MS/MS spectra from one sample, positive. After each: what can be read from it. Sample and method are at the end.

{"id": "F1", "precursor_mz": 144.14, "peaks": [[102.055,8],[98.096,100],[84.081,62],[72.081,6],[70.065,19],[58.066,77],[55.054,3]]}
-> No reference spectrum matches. No formula scored well. Low-mass fragments fit 98.096 C6H12N+, 84.081 C5H10N+, 72.081 C4H10N+, 70.065 C4H8N+, 58.066 C3H8N+. RT 9.4 min.

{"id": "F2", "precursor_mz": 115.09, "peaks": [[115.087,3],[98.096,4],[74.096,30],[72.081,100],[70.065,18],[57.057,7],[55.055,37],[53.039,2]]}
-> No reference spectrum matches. No formula scored well. RT 9.4 min.

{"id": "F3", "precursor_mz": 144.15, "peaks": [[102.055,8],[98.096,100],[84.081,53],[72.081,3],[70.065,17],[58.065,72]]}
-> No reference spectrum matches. No formula scored well. Low-mass fragments fit 98.096 C6H12N+, 84.081 C5H10N+, 70.065 C4H8N+, 58.065 C3H8N+. RT 9.4 min.

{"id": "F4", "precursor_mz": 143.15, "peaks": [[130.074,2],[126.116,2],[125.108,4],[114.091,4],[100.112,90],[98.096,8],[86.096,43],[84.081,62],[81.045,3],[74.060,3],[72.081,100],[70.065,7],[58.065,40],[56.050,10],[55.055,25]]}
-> The ion at 72.081 would be the monomer if this is a proton-bound dimer. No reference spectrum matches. No formula scored well. RT 9.4 min.

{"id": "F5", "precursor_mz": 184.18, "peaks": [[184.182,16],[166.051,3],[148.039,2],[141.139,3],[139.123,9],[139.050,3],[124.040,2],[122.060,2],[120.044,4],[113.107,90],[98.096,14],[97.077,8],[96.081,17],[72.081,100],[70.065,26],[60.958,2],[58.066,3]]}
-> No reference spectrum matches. No formula scored well. Low-mass fragments fit 139.123 C8H15N2+, 113.107 C6H13N2+, 98.096 C6H12N+, 97.077 C5H9N2+, 96.081 C6H10N+, 72.081 C4H10N+, 70.065 C4H8N+. RT 9.4 min.

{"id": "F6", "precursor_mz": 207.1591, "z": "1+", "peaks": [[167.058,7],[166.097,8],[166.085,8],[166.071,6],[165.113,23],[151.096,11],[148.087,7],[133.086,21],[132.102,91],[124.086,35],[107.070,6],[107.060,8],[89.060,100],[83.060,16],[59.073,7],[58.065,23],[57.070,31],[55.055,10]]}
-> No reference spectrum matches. No formula scored well. Low-mass fragments fit 148.087 C8H10N3+, 133.086 C6H13O3+, 132.102 C6H14NO2+, 124.086 C6H10N3+, 107.070 C4H11O3+, 107.060 C6H7N2+, 89.060 C4H9O2+, 83.060 C4H7N2+, 58.065 C3H8N+, 57.070 C4H9+. RT 9.4 min.

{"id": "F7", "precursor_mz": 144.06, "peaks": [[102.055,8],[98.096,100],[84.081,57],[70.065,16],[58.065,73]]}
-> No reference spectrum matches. No formula scored well. Low-mass fragments fit 84.081 C5H10N+, 70.065 C4H8N+, 58.065 C3H8N+. RT 9.4 min.

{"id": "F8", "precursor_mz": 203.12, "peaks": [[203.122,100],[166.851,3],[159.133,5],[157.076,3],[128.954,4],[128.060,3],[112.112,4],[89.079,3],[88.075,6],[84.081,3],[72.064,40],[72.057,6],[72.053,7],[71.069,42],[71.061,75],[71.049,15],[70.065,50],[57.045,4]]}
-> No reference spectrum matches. No formula scored well. Low-mass fragments fit 112.112 C7H14N+, 88.075 C4H10NO+, 71.061 C3H7N2+, 71.049 C4H7O+, 70.065 C4H8N+, 57.045 C2H5N2+. RT 9.4 min.

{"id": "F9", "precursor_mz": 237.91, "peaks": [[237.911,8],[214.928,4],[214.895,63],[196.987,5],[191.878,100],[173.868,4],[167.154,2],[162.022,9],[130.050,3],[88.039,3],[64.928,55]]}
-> Reads as inorganic or metal-containing ion. (p = 0.80). RT 9.4 min.

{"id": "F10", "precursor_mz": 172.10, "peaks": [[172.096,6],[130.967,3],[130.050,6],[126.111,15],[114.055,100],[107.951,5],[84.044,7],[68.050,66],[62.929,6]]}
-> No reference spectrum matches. No formula scored well. RT 9.5 min.

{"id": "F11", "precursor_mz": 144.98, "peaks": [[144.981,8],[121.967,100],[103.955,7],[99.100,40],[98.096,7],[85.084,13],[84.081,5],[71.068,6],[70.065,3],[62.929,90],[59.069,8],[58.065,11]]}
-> Reads as inorganic or metal-containing ion. This scan alone may not settle the call. (p = 0.78). RT 9.5 min.

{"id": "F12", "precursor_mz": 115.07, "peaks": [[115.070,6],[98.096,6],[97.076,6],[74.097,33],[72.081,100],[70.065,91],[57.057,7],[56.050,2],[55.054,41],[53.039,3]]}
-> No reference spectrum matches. No formula scored well. RT 9.5 min.

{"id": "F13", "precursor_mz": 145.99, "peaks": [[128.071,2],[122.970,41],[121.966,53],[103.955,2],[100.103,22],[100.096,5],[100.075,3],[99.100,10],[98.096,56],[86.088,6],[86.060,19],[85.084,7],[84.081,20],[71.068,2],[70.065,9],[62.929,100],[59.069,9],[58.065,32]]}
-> Reads as inorganic or metal-containing ion. (p = 0.80). RT 9.5 min.

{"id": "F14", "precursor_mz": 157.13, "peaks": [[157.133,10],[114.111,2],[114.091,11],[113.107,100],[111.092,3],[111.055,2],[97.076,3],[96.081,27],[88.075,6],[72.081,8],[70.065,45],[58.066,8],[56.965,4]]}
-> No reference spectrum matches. No formula scored well. Low-mass fragments fit 113.107 C6H13N2+. RT 9.5 min.

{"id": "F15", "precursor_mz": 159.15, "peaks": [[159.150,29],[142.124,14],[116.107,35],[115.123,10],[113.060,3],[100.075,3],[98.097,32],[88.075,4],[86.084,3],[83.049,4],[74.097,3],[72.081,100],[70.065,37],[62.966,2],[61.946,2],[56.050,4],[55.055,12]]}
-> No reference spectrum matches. No formula scored well. Low-mass fragments fit 115.123 C6H15N2+, 98.097 C6H12N+, 72.081 C4H10N+, 70.065 C4H8N+, 55.055 C4H7+. RT 9.5 min.

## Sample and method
Source: Homo sapiens
MS platform: Q Exactive
Preparation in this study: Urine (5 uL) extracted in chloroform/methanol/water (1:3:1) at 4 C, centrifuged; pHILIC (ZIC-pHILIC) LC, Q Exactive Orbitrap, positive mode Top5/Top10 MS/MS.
Material: urine
Clinical group: resistant hypertension patients
Extract: chloroform/methanol/water (1:3:1)
Smoking: NonSmoker
Method: pHILIC, Q Exactive, positive mode MS/MS
Dataset: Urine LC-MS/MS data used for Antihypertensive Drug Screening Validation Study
